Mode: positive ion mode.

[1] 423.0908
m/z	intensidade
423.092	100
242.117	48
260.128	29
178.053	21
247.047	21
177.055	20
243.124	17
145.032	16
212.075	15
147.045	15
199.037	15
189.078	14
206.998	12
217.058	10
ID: Ion formula probably C17H20NaO11+. This scan alone may not settle the call. RT 110 s.

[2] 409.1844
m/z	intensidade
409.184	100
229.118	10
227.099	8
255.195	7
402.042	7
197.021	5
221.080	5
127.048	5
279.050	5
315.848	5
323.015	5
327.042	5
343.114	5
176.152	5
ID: Ion formula probably C19H30NaO8+. This ion alone may not settle the call. RT 110 s.

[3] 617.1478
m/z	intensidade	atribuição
617.149	100	C27H30NaO15+ precursor
599.139	36	C27H28NaO14+
614.140	23
614.645	21
581.129	17
527.119	13
497.112	13
577.158	13	C27H29O14+
595.179	13
429.046	12
600.140	12
596.174	11
531.083	10
457.120	8
ID: Ion formula probably C27H30NaO15+. Confidence 0.87. RT 111 s.
Structure candidates for C27H30O15 [M+Na]+, most likely first: 0.34 Vicenin 2, O=c1cc(-c2ccc(O)cc2)oc2c(C3OC(CO)C(O)C(O)C3O)c(O)c(C3OC(CO)C(O)C(O)C3O)c(O)c12; 0.05 O=c1c(-c2ccc(O)cc2)coc2c(C3OC(CO)C(O)C(O)C3O)c(O)c(C3OC(CO)C(O)C(O)C3O)c(O)c12; 0.61 other

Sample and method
Organism: Citrus sinensis
Instrument: maXis 4G
Preparation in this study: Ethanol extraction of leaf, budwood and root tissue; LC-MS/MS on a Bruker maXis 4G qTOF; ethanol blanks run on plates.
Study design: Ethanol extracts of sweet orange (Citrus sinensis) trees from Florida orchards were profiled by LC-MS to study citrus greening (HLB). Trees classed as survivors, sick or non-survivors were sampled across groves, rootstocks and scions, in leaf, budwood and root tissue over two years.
Genotype: rootstock Swingle
Strain: Hamlin scion
Material: Budwood
Disease rating: 3.5
Extract: ethanol
Health: Sick
Setting: orchard grove
Data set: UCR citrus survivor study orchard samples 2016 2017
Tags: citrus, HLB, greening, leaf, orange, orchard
